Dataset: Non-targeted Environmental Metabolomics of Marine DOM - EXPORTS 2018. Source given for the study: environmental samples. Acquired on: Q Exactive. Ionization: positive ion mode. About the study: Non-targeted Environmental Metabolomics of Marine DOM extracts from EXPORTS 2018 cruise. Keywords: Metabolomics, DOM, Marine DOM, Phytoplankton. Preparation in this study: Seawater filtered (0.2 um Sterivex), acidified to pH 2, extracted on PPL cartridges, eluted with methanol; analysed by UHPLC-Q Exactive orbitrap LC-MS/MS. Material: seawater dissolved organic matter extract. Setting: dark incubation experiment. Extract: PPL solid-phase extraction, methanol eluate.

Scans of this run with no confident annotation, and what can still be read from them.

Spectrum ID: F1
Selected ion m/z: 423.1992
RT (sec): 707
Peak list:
123.042 / 100 C5H8NaO2+
193.084 / 51 C9H14NaO3+
251.126 / 42 C12H20NaO4+
293.137 / 39 C14H22NaO5+
179.068 / 39 C8H12NaO3+
237.111 / 37 C11H18NaO4+
251.089 / 34 C11H16NaO5+
137.058 / 33 C6H10NaO2+
209.078 / 28 C9H14NaO4+
365.195 / 26 C18H30NaO6+ (C2H2O2 lost)
349.161 / 26
90.977 / 25
365.156 / 25
82.945 / 23
277.141 / 21 C14H22NaO4+
181.084 / 20 C8H14NaO3+
223.094 / 20 C10H16NaO4+
163.073 / 20 C8H12NaO2+
235.094 / 19 C11H16NaO4+
195.099 / 18 C9H16NaO3+
123.080 / 18
235.130 / 17 C12H20NaO3+
121.063 / 16 C6H10NaO+
363.177 / 15 C18H28NaO6+ (C2H4O2 lost)
221.115 / 14 C11H18NaO3+
218.919 / 14
177.089 / 14 C9H14NaO2+
249.110 / 13 C12H18NaO4+
95.086 / 13 C7H11+
121.102 / 12 C9H13+
97.065 / 12 C6H9O+
335.182 / 12 C17H28NaO5+ (C3H4O3 lost)
158.964 / 12
153.053 / 11 C6H10NaO3+
197.079 / 11 C8H14NaO4+
226.952 / 11
END
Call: Ion C20H32NaO8+, likely [M+Na]+ of C20H32O8; structure open.

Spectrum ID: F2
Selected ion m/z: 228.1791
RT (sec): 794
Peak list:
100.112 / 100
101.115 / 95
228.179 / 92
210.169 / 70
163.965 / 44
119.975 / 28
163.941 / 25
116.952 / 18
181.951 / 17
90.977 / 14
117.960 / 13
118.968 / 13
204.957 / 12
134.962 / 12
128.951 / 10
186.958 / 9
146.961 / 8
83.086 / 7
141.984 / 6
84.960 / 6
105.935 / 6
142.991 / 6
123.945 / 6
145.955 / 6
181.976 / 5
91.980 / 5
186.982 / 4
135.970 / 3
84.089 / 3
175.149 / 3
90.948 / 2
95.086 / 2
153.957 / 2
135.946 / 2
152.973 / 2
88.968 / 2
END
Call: Ion formula C12H23N2O2+; adduct and structure open. The selected precursor is its M+1 isotope peak.

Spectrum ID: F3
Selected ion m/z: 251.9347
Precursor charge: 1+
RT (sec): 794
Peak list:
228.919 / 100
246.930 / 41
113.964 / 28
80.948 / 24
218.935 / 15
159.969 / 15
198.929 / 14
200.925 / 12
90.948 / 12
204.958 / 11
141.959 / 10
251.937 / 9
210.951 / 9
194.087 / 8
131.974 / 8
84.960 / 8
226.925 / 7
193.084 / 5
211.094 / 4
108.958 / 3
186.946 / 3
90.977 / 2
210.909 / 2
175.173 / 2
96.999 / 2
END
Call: Reads as inorganic or metal-containing ion.
